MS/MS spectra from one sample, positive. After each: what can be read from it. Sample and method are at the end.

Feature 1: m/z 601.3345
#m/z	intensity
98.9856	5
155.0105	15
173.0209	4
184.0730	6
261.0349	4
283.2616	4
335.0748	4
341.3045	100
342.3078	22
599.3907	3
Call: Likely the lipid LPI 18:0 (C27H53O12P, [M+H]+). Confidence 0.77. RT 6.9 min.
Peak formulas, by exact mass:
98.9856: H4O4P+
155.0105: C3H8O5P+
341.3045: C21H41O3+

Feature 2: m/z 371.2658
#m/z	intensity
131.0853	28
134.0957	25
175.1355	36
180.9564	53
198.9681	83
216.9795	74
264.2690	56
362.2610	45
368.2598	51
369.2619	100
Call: Formula: undetermined. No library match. RT 6.8 min.

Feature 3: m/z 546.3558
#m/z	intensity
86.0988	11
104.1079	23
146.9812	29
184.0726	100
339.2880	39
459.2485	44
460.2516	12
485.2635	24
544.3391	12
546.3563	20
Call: Ion C28H53NO7P+, likely [M+H]+ of C28H52NO7P; structure open. Likely class: Glycerophospholipids. Confidence 0.94. RT 6.5 min.
Peak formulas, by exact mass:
104.1079: C5H14NO+
339.2880: C21H39O3+
459.2485: C23H40O7P+
546.3563: C28H53NO7P+ precursor

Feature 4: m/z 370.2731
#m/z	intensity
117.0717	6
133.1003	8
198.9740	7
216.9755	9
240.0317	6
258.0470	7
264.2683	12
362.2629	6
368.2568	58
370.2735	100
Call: Ion formula probably C24H36NO2+. A better scan would help confirm this. RT 6.8 min.

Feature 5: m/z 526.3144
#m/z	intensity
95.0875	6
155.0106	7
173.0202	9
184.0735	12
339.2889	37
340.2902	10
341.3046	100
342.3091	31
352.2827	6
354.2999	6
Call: Tentatively the lipid LPS 18:0 (C24H48NO9P, [M+H]+). Confidence 0.58. RT 6.8 min.
Peak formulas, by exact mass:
155.0106: C3H8O5P+
173.0202: C3H10O6P+
339.2889: C21H39O3+
341.3046: C21H41O3+
352.2827: C21H38NO3+
354.2999: C21H40NO3+

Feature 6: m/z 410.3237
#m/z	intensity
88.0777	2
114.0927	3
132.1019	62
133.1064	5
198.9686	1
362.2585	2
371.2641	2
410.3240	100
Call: Ion formula probably C22H45NNaO4+. Confidence 0.69. RT 6.7 min.
Ranked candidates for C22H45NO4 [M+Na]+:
2-[bis(2-hydroxyethyl)amino]ethyl hexadecanoate, CCCCCCCCCCCCCCCC(=O)OCCN(CCO)CCO, p=0.46
something else, p=0.54
Peak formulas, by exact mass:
114.0927: C6H12NO+
132.1019: C6H14NO2+
410.3240: C22H45NNaO4+ precursor

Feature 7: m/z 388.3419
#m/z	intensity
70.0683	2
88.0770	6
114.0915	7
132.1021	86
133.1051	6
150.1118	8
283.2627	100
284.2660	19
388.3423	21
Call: Likely 2-[bis(2-hydroxyethyl)amino]ethyl hexadecanoate, CCCCCCCCCCCCCCCC(=O)OCCN(CCO)CCO or a close isomer (C22H45NO4, [M+H]+). Confidence 0.71. RT 6.7 min.
Ranked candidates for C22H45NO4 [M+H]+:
2-[bis(2-hydroxyethyl)amino]ethyl hexadecanoate, CCCCCCCCCCCCCCCC(=O)OCCN(CCO)CCO, p=0.71
something else, p=0.29
Peak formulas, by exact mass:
88.0770: C4H10NO+
114.0915: C6H12NO+
132.1021: C6H14NO2+
150.1118: C6H16NO3+
283.2627: C18H35O2+
388.3423: C22H46NO4+ precursor

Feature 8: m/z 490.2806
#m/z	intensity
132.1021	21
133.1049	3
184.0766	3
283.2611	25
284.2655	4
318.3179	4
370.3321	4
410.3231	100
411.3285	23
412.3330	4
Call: Ion C22H45NNaO7S+, likely [M+Na]+ of C22H45NO7S; structure open. Confidence 0.83. RT 6.9 min.
Ranked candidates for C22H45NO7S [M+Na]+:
CCCCCCCCCCCCCCCC(=O)OCCN(CCO)CCOS(=O)(=O)O (in silico), p=0.20
something else, p=0.80
Peak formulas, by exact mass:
132.1021: C6H14NO2+
410.3231: C22H45NNaO4+

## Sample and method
Species: Mus musculus
Mass spectrometer: impact
Preparation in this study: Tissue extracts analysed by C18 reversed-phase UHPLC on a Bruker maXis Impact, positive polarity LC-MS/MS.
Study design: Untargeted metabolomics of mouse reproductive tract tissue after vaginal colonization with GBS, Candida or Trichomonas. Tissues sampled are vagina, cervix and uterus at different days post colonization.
Method: C18 RP-UHPLC positive maXis Impact
Material: uterus
Repository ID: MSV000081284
